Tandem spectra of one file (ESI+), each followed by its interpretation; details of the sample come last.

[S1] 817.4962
strong (>30%): 481.231 [C23H39NaO7P+] 337.273 [C21H37O3+] 361.273 383.255 457.231 [C21H39NaO7P+] 120.966
medium (5-30%): 359.255 [C21H36NaO3+] 817.485 195.003 [C3H9NaO6P+] 283.018 [C6H13NaO9P+]
weak (<5%): 479.214 [C23H37NaO7P+] 339.290 [C21H39O3+] 95.086 [C7H11+] 121.101 463.220 401.264 109.101 176.992 184.073 133.101 107.085 439.220
Assignment: Best ion formula, uncertain: C44H75NaO10P+. tR 43.3 min.

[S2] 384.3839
strong (>30%): 366.372 [C24H48NO+ (loss of H2O)] 310.310 [C20H40NO+ (loss of C4H10O)] 103.075 [C5H11O2+]
medium (5-30%): 384.384 [C24H50NO2+ (precursor)] 323.330 [C22H43O+ (loss of C2H7NO)]
weak (<5%): 226.216 198.185 163.133 240.232 212.200 268.263
Assignment: A weak lead: NAE 22:0, C24H49NO2, [M+H]+. tR 43.6 min.

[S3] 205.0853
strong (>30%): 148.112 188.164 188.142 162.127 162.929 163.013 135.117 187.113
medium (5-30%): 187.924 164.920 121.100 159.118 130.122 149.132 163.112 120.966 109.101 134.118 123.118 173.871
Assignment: No annotation. tR 44.8 min.

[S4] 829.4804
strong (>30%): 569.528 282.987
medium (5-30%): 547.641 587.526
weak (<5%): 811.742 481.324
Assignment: Lipid PI 32:2 (C41H75O13P, [M+Na]+); chains and positions are not fixed. This scan alone may not settle the call. tR 44.9 min.

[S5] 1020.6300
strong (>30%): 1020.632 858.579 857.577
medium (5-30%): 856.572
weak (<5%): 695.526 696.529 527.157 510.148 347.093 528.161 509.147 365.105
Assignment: Best ion formula, uncertain: C50H93NNaO18+. What was isolated is the M+2 isotope of that ion. tR 45.0 min.

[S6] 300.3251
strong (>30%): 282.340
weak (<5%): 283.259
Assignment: Best ion formula, uncertain: C19H42NO+. Some main peaks are unassigned, so the spectrum may be mixed. tR 45.0 min.

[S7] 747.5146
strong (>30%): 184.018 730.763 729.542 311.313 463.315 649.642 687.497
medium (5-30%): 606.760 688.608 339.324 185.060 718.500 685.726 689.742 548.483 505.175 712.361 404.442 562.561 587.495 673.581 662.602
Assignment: Best ion formula, uncertain: C40H76O10P+. This ion alone may not settle the call. Some main peaks are unassigned, so the spectrum may be mixed. tR 45.3 min.

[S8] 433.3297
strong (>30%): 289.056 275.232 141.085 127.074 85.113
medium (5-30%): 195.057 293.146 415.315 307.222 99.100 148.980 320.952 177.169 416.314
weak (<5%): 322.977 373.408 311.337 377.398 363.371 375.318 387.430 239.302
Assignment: Best ion formula, uncertain: C27H45O4+. Some main peaks are unassigned, so the spectrum may be mixed. tR 45.5 min.

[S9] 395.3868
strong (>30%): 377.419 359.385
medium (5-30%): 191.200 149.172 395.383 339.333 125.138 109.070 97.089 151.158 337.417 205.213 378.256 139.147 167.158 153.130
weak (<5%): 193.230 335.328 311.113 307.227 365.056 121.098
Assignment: Ion formula C26H51O2+; adduct and structure open. This scan alone may not settle the call. Some main peaks are unassigned, so the spectrum may be mixed. tR 45.7 min.

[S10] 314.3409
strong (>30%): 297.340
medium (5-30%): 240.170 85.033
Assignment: Best ion formula, uncertain: C20H44NO+. tR 45.8 min.
Candidates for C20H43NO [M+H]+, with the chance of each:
  Paecilaminol, CCC(C)CC(C)CCCCCCCCCCC(O)C(C)N, p=12%
  something else, p=88%

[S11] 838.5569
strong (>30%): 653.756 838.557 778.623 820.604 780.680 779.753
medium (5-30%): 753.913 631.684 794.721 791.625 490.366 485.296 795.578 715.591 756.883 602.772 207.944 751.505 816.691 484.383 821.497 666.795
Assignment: Best ion formula, uncertain: C46H81NO10P+. Some main peaks are unassigned, so the spectrum may be mixed. tR 45.8 min.

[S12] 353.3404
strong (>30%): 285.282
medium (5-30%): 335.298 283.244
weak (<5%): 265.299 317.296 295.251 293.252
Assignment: Ion formula C23H45O2+; adduct and structure open. This scan alone may not settle the call. Some main peaks are unassigned, so the spectrum may be mixed. tR 45.9 min.

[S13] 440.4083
strong (>30%): 340.357 [C22H46NO+]
medium (5-30%): 300.337 283.303 384.393 340.975
Assignment: Likely formula C27H53NO3 ([M+H]+, ion C27H54NO3+). This scan alone may not settle the call. tR 46.0 min.
Candidates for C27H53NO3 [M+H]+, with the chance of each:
  CCCCCCCCCCCCCCCC(=O)OCCN1C(C)(C)CC(O)CC1(C)C (in silico), p=18%
  something else, p=82%

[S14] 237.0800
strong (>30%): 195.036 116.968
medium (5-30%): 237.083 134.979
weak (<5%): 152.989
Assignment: Likely calcium adduct ion: CaC8H21O3S+. tR 46.0 min.

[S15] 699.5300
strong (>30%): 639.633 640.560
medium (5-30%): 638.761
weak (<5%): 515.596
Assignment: Reads as inorganic or metal-containing ion. tR 46.4 min.

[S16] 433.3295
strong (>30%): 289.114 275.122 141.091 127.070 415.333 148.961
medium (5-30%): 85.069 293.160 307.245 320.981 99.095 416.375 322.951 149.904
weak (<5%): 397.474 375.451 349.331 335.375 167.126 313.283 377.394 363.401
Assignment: Best ion formula, uncertain: C27H45O4+. Some main peaks are unassigned, so the spectrum may be mixed. tR 46.6 min.

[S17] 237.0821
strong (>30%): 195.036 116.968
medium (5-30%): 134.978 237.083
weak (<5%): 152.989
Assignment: Likely calcium adduct ion: CaC8H21O3S+. tR 47.1 min.

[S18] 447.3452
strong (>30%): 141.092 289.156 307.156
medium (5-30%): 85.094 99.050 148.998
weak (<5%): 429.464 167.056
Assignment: Likely formula C28H46O4 ([M+H]+, ion C28H47O4+). Some main peaks are unassigned, so the spectrum may be mixed. tR 47.4 min.

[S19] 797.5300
strong (>30%): 459.318 458.321 460.319 [C28H44O5+•] 461.351 457.323 779.757
medium (5-30%): 625.709 361.353 712.747 761.780 486.317
weak (<5%): 699.827 738.716 341.375 [C23H49O+] 432.330 487.444 656.082 739.722 656.854 338.408 337.317 737.661
Assignment: Best ion formula, uncertain: C44H78O10P+. This ion alone may not settle the call. tR 47.5 min.

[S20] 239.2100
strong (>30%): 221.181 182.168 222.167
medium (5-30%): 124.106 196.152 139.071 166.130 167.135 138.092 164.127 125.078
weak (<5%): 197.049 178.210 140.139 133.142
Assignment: Ion formula C14H27N2O+; adduct and structure open. This scan alone may not settle the call. Some main peaks are unassigned, so the spectrum may be mixed. tR 47.6 min.

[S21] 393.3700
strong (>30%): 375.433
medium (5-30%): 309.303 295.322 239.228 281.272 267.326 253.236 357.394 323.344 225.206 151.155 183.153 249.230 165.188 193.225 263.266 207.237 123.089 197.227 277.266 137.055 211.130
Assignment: Best ion formula, uncertain: C26H49O2+. This scan alone may not settle the call. Some main peaks are unassigned, so the spectrum may be mixed. tR 47.7 min.

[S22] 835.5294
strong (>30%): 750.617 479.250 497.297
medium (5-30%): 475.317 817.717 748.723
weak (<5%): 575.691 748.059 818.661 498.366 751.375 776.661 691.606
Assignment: Best ion formula, uncertain: C43H80O13P+. This ion alone may not settle the call. tR 47.9 min.

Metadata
Sample origin: Homo sapiens
Acquired on: LTQ Orbitrap Velos
Time: 48 h
Method: lipidomics, positive mode, LTQ Orbitrap Velos, HSS T3 column
Material: primary human airway epithelial cells
Extract: MPLEx chloroform/methanol, organic phase
Treatment: mock infection
Title: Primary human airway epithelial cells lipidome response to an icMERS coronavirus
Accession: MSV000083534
